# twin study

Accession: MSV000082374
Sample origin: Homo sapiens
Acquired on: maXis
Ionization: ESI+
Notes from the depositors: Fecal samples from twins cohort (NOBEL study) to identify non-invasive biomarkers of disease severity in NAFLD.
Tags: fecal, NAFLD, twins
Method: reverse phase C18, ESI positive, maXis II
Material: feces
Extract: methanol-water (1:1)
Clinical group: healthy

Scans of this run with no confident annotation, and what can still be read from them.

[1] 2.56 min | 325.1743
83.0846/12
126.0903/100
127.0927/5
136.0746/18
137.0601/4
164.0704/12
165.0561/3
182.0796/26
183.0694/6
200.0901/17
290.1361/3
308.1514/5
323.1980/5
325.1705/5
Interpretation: Tentative composition C16H25N2O5+.

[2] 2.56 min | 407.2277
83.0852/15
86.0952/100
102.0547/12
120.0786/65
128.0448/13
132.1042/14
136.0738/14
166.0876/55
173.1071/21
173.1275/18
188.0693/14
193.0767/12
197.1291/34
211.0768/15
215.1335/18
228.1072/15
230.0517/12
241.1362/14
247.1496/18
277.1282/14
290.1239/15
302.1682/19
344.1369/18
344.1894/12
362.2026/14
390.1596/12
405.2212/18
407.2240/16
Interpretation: Tentative composition C20H31N4O5+.

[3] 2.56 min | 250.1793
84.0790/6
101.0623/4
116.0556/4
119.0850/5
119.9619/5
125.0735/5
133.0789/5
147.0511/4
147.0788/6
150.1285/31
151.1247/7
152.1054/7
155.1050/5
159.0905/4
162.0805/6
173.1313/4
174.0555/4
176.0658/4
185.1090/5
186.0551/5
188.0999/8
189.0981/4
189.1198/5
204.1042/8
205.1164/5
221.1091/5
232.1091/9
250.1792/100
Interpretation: Ion C15H24NO2+, likely [M+H]+ of C15H23NO2; structure open.

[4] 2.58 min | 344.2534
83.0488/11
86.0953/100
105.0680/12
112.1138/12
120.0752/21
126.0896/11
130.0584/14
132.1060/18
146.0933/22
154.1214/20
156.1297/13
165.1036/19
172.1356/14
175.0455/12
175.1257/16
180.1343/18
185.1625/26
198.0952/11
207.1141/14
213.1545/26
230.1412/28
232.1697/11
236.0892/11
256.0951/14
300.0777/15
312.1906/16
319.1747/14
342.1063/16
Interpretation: Tentative composition C17H34N3O4+. This scan alone may not settle the call.

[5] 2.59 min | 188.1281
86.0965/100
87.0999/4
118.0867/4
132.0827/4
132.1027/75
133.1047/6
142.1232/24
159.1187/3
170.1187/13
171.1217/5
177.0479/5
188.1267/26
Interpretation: Losses from the precursor: H2O to 170.1187, CH2O2 to 142.1232. Ion C9H18NO3+, likely [M+H]+ of C9H17NO3; structure open. Likely class: Carboxylic acids and derivatives. This scan alone may not settle the call.

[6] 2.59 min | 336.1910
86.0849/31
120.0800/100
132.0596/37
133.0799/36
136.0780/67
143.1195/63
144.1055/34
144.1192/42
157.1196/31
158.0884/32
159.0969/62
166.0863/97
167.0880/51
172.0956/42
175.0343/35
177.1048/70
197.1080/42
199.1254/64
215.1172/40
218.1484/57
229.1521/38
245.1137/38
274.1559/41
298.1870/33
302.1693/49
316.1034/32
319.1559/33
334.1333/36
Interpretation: Tentative composition C17H26N3O4+. This scan alone may not settle the call. Some main peaks are unassigned, so the spectrum may be mixed.

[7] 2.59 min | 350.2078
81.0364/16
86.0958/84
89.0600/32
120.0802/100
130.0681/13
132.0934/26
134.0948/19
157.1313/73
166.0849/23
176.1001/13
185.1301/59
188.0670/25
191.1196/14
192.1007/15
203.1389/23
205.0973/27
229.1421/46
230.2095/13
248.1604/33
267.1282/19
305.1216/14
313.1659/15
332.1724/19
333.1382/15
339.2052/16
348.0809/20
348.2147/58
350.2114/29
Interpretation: [M+H]+ of C18H27N3O4; a weak lead is Ala-Leu-Phe, CC(C)CC(NC(=O)C(C)N)C(=O)NC(Cc1ccccc1)C(=O)O or something close to it. This scan alone may not settle the call.
Ranked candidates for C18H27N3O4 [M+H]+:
Ala-Leu-Phe, CC(C)CC(NC(=O)C(C)N)C(=O)NC(Cc1ccccc1)C(=O)O, p=0.36
Ala-Ile-Phe, CCC(C)C(NC(=O)C(C)N)C(=O)NC(Cc1ccccc1)C(=O)O, p=0.04
Ala-Phe-Leu, CC(C)CC(NC(=O)C(Cc1ccccc1)NC(=O)C(C)N)C(=O)O, p=0.03
other, p=0.57

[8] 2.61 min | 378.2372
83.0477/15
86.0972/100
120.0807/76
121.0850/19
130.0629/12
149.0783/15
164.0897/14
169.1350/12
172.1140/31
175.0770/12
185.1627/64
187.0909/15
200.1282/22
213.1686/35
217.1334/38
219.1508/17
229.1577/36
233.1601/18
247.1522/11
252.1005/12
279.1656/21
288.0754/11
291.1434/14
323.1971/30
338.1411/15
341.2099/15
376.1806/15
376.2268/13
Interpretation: Ion C20H32N3O4+, likely [M+H]+ of C20H31N3O4; structure open.
Ranked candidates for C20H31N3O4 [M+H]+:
Val-Ile-Phe, CCC(C)C(NC(=O)C(N)C(C)C)C(=O)NC(Cc1ccccc1)C(=O)O, p=0.07
Leu-Val-Phe, CC(C)CC(N)C(=O)NC(C(=O)NC(Cc1ccccc1)C(=O)O)C(C)C, p=0.04
Ile-Val-Phe, CCC(C)C(N)C(=O)NC(C(=O)NC(Cc1ccccc1)C(=O)O)C(C)C, p=0.03
Leu-Phe-Val, CC(C)CC(N)C(=O)NC(Cc1ccccc1)C(=O)NC(C(=O)O)C(C)C, p=0.03
Val-Leu-Phe, CC(C)CC(NC(=O)C(N)C(C)C)C(=O)NC(Cc1ccccc1)C(=O)O, p=0.03
other, p=0.80
